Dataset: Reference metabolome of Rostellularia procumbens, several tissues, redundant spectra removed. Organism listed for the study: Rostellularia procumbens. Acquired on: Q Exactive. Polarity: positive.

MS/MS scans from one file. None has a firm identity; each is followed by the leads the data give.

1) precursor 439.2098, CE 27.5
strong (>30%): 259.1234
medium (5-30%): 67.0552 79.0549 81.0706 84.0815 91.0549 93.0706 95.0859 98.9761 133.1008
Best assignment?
Small ions: 95.0859 C7H11+.

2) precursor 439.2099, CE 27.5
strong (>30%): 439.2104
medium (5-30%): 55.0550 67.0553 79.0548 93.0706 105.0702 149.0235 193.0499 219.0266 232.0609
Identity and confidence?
Small ions: 105.0702 C8H9+.

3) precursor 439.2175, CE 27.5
strong (>30%): 67.0551 [C5H7+] 109.1015 [C8H13+] 127.1119 [C8H15O+]
medium (5-30%): 57.0344 [C3H5O+] 69.0344 [C4H5O+] 73.0292 [C3H5O2+] 85.0291 [C4H5O2+] 85.0654 [C5H9O+] 97.0290 [C5H5O2+] 115.0391 [C5H7O3+]
Annotation?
Ion C19H35O11+, likely [M+H]+ of C19H34O11; structure open.

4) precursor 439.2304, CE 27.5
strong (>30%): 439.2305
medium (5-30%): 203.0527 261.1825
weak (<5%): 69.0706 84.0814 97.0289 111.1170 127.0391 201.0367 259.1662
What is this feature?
Mass differences fit C6H12O6 to 259.1662. Small ions: 127.0391 C6H7O3+, 111.1170 C8H15+, 97.0289 C5H5O2+.

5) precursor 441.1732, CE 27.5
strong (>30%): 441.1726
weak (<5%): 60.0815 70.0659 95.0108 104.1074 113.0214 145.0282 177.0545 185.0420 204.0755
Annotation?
Small ions: 104.1074 C5H14NO+. Commonly read as 104.1074 (choline), though other structures fit.

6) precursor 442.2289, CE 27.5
strong (>30%): 97.1017 [C7H13+] 125.0964 [C8H13O+] 189.1121 [C9H17O4+] 227.1277 [C12H19O4+] 245.1385 [C12H21O5+]
medium (5-30%): 55.0551 [C4H7+] 67.0551 [C5H7+] 83.0862 [C6H11+] 107.0861 [C8H11+] 177.0913 [C11H13O2+]
Best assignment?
Tentatively the lipid MGMG 9:1;O2 (C18H32O11, [M+NH4]+).

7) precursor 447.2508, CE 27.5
strong (>30%): 113.0001 [CH6O4P+] 169.0261 [C4H10O5P+] 335.2580 [C21H35O3+]
medium (5-30%): 67.0550 [C5H7+] 79.0549 [C6H7+] 81.0705 [C6H9+] 93.0704 [C7H9+] 95.0860 [C7H11+] 107.0859 [C8H11+] 261.2213 [C18H29O+]
Which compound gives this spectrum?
Tentative composition C22H40O7P+.
Structure candidates for C22H39O7P [M+H]+, most likely first: CCC=CCC=CCC=CCCCCCCCC(=O)OCC(O)COP(=O)(O)OC (in silico): 15%; other: 85%

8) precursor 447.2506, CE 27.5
strong (>30%): 81.0705 [C6H9+] 113.0001 [CH6O4P+] 169.0260 [C4H10O5P+] 335.2579 [C21H35O3+]
medium (5-30%): 67.0550 [C5H7+] 79.0549 [C6H7+] 93.0704 [C7H9+] 95.0860 [C7H11+] 107.0859 [C8H11+] 261.2210 [C18H29O+]
Identity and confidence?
Ion C22H40O7P+, likely [M+H]+ of C22H39O7P; structure open. Likely class: Glycerophospholipids.
Structure candidates for C22H39O7P [M+H]+, most likely first: CCC=CCC=CCC=CCCCCCCCC(=O)OCC(O)COP(=O)(O)OC (in silico): 14%; CCC=CCC=CCC=CCCCCCCCC(=O)OC(CO)COP(=O)(O)OC (in silico): 4%; other: 82%

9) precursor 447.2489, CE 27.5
strong (>30%): 447.2487 [C20H41NaO7P+ (precursor)]
medium (5-30%): 134.9819 [CH5NaO4P+] 313.2741 [C19H37O3+]
weak (<5%): 57.0708 [C4H9+] 71.0863 [C5H11+] 81.0705 [C6H9+] 85.1017 [C6H13+] 95.0862 [C7H11+] 209.0194 [C4H11NaO6P+] 429.2385 [C20H39NaO6P+ (H2O lost)]
Which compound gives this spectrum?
[M+Na]+ of C20H41O7P; a weak lead is CCCCCCCCCCCCCCCC(=O)OCC(O)COP(=O)(O)OC or something close to it. Likely class: Glycerophospholipids.
Structure candidates for C20H41O7P [M+Na]+, most likely first: CCCCCCCCCCCCCCCC(=O)OCC(O)COP(=O)(O)OC: 60%; CCCCCCCCCCCCCCCC(=O)OC(CO)COP(=O)(O)OC (in silico): 4%; other: 36%

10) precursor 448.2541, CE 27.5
strong (>30%): 81.0705 [C6H9+] 85.0290 [C4H5O2+] 93.0704 [C7H9+] 95.0861 [C7H11+] 105.0702 [C8H9+] 107.0858 [C8H11+] 121.1015 [C9H13+] 137.1325 [C10H17+] 233.1532 [C15H21O2+] 317.0654
What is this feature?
Tentative composition C21H38NO9+. The call may need more than this one scan.

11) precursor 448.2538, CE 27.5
strong (>30%): 107.0859 [C8H11+] 135.1170 [C10H15+]
medium (5-30%): 69.0706 [C5H9+] 81.0706 [C6H9+] 85.0292 [C4H5O2+] 91.0545 [C7H7+] 93.0704 [C7H9+] 105.0704 [C8H9+] 163.1117 [C11H15O+] 181.1222 [C11H17O2+]
What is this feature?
Ion C21H38NO9+, likely [M+NH4]+ of C21H34O9; structure open.

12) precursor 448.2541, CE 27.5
strong (>30%): 81.0705 [C6H9+] 85.0290 [C4H5O2+] 93.0704 [C7H9+] 95.0861 [C7H11+] 105.0702 [C8H9+] 107.0858 [C8H11+] 121.1015 [C9H13+] 137.1325 [C10H17+] 233.1532 [C15H21O2+] 317.0654
Best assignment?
Tentative composition C21H38NO9+. The call may need more than this one scan.

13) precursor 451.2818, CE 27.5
strong (>30%): 113.0001 [CH6O4P+] 169.0260 [C4H10O5P+] 339.2891 [C21H39O3+]
medium (5-30%): 55.0551 [C4H7+] 57.0342 [C3H5O+] 67.0549 [C5H7+] 69.0706 [C5H9+] 81.0705 [C6H9+] 83.0861 [C6H11+] 95.0860 [C7H11+]
Annotation?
[M+H]+ of C22H43O7P; a weak lead is CCCCCCCCC=CCCCCCCCC(=O)OCC(O)COP(=O)(O)OC or something close to it. Likely class: Glycerophospholipids.
Structure candidates for C22H43O7P [M+H]+, most likely first: CCCCCCCCC=CCCCCCCCC(=O)OCC(O)COP(=O)(O)OC: 50%; CCCCCCCCC=CCCCCCCCC(=O)OC(CO)COP(=O)(O)OC: 7%; other: 43%

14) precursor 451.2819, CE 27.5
strong (>30%): 113.0001 [CH6O4P+] 169.0260 [C4H10O5P+] 339.2891 [C21H39O3+]
medium (5-30%): 55.0551 [C4H7+] 57.0343 [C3H5O+] 67.0550 [C5H7+] 69.0706 [C5H9+] 81.0706 [C6H9+] 83.0861 [C6H11+] 95.0860 [C7H11+]
What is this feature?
[M+H]+ of C22H43O7P; a weak lead is CCCCCCCCC=CCCCCCCCC(=O)OCC(O)COP(=O)(O)OC or something close to it. Likely class: Glycerophospholipids.
Structure candidates for C22H43O7P [M+H]+, most likely first: CCCCCCCCC=CCCCCCCCC(=O)OCC(O)COP(=O)(O)OC: 50%; CCCCCCCCC=CCCCCCCCC(=O)OC(CO)COP(=O)(O)OC: 7%; other: 43%

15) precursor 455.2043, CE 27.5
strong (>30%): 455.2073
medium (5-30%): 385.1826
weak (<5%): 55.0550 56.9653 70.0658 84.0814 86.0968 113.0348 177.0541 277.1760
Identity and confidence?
Small ions: 113.0348 C4H5N2O2+, 86.0968 C5H12N+. Commonly read as 86.0968 (leucine or isoleucine immonium), though other structures fit.

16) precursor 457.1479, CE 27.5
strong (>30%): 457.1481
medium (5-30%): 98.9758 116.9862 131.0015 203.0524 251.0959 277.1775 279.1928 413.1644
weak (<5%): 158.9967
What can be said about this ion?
Not annotated.

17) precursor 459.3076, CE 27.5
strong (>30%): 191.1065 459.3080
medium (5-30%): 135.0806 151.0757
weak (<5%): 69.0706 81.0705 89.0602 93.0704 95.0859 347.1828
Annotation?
Small ions: 151.0757 C9H11O2+, 135.0806 C9H11O+, 95.0859 C7H11+, 93.0704 C7H9+, 89.0602 C4H9O2+. Formula candidates: C26H44NaO5+ (73% of fragment height).

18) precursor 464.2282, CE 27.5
strong (>30%): 135.0441 [C8H7O2+] 167.0704 [C9H11O3+] 355.1532
medium (5-30%): 67.0551 [C5H7+] 79.0549 [C6H7+] 137.0597 [C8H9O2+] 151.1124 [C10H15O+] 163.0758 [C10H11O2+] 293.2115 [C18H29O3+] 323.1285
Which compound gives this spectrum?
Tentative composition C24H34NO8+.

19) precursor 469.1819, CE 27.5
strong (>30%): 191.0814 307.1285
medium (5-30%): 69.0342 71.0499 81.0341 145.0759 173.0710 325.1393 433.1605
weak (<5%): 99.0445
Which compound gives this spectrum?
Mass differences fit C6H10O5 to 307.1285. Formula candidates: C21H29N2O10+ (74% of fragment height). If right, neutral C21H28N2O10, [M+H]+. If C21H29N2O10+: main product ions: 433.1605 C21H25N2O8+, 325.1393 C15H21N2O6+, 307.1285 C15H19N2O5+, 191.0814 C10H11N2O2+, 173.0710 C10H9N2O+, 145.0759 C9H9N2+, 99.0445 C5H7O2+, 81.0341 C5H5O+, 71.0499 C4H7O+, 69.0342 C4H5O+.

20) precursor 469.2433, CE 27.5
strong (>30%): 81.0705 [C6H9+] 85.0290 [C4H5O2+] 93.0704 [C7H9+] 105.0703 [C8H9+] 107.0859 [C8H11+] 109.1015 [C8H13+] 119.0857 [C9H11+] 121.1014 [C9H13+] 133.1013 [C10H13+] 159.1169 [C12H15+]
Best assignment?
Ion C24H37O9+, likely [M+H]+ of C24H36O9; structure open.

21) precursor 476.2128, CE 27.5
strong (>30%): 69.0343 [C4H5O+] 85.0290 [C4H5O2+] 97.0288 [C5H5O2+] 105.0703 [C8H9+] 107.0495 [C7H7O+] 115.0393 [C5H7O3+] 119.0857 [C9H11+] 133.0496 [C5H9O4+] 133.1013 [C10H13+] 175.1481 [C13H19+]
Which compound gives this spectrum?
[M+NH4]+ of C21H30O11; a weak lead is 2-Methoxy-4-allylphenyl 6-O-apio-furanosyl-glucopyranoside, C=CCc1ccc(OC2OC(COC3OCC(O)(CO)C3O)C(O)C(O)C2O)c(OC)c1 or something close to it.
Structure candidates for C21H30O11 [M+NH4]+, most likely first: 2-Methoxy-4-allylphenyl 6-O-apio-furanosyl-glucopyranoside, C=CCc1ccc(OC2OC(COC3OCC(O)(CO)C3O)C(O)C(O)C2O)c(OC)c1: 52%; other: 48%

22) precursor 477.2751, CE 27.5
strong (>30%): 118.0655 [C8H8N+] 146.0601 [C9H8NO+] 188.0707 [C11H10NO2+] 272.2009 [C18H26NO+] 290.2115 [C18H28NO2+] 477.2778 [C29H37N2O4+ (precursor)]
medium (5-30%): 132.0813 [C9H10N+] 144.0811 [C10H10N+]
weak (<5%): 146.0966 [C10H12N+] 170.0602 [C11H8NO+]
What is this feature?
Tentative composition C29H37N2O4+.

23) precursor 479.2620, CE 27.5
strong (>30%): 195.0993 [C9H16NaO3+] 235.1305 [C12H20NaO3+]
medium (5-30%): 151.0760 [C9H11O2+] 153.0160 [C5H6NaO4+] 435.2721 [C23H40NaO6+ (CO2 lost)] 479.2555
weak (<5%): 206.1283
Which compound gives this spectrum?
Tentative composition C24H40NaO8+.

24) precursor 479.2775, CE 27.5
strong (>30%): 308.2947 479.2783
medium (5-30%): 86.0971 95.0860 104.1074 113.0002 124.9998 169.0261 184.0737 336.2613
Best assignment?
Small ions: 104.1074 C5H14NO+, 95.0860 C7H11+. Commonly read as 104.1074 (choline), though other structures fit.

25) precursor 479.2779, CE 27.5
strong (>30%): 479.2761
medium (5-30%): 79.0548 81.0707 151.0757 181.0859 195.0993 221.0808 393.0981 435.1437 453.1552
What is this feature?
Small ions: 151.0757 C9H11O2+, 79.0548 C6H7+.

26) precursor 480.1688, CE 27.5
strong (>30%): 91.0547 [C7H7+] 119.0494 [C8H7O+] 137.0597 [C8H9O2+] 147.0440 [C9H7O2+] 151.0753 [C9H11O2+] 161.0598 [C10H9O2+] 179.0702 [C10H11O3+]
medium (5-30%): 175.0754 [C11H11O2+] 205.0858 [C12H13O3+] 309.1117 [C19H17O4+]
What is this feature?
Tentative composition C23H30NO8S+.

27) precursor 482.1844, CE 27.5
strong (>30%): 107.0495 [C7H7O+] 137.0597 [C8H9O2+] 151.0754 [C9H11O2+] 161.0597 [C10H9O2+] 163.0755 [C10H11O2+] 189.0910 [C12H13O2+] 207.1016 [C12H15O3+] 287.1276 [C17H19O4+] 313.1430 [C19H21O4+] 331.1535 [C19H23O5+]
What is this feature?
Tentative composition C23H32NO8S+.

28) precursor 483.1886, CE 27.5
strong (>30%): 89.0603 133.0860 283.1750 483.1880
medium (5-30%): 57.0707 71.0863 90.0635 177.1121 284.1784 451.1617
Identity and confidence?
Small ions: 133.0860 C6H13O3+, 89.0603 C4H9O2+. Commonly read as 133.0860 (polyethylene glycol unit), 89.0603 (polyethylene glycol unit), though other structures fit.

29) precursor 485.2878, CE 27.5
strong (>30%): 313.2737 [C19H37O3+]
medium (5-30%): 57.0708 [C4H9+] 71.0863 [C5H11+] 81.0706 [C6H9+] 83.0862 [C6H11+] 85.1019 [C6H13+] 95.0861 [C7H11+] 98.9847 [H4O4P+] 155.0105 [C3H8O5P+] 449.2661 [C22H42O7P+ (2 H2O lost)]
Best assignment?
Tentatively the lipid LPG 16:0 (C22H45O9P, [M+H]+).

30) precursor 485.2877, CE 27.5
strong (>30%): 313.2737 [C19H37O3+]
medium (5-30%): 57.0708 [C4H9+] 71.0863 [C5H11+] 81.0706 [C6H9+] 85.1019 [C6H13+] 95.0861 [C7H11+] 98.9847 [H4O4P+] 155.0105 [C3H8O5P+] 449.2673 [C22H42O7P+ (2 H2O lost)]
weak (<5%): 57.0344 [C3H5O+]
Identity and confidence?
Tentatively the lipid LPG 16:0 (C22H45O9P, [M+H]+).
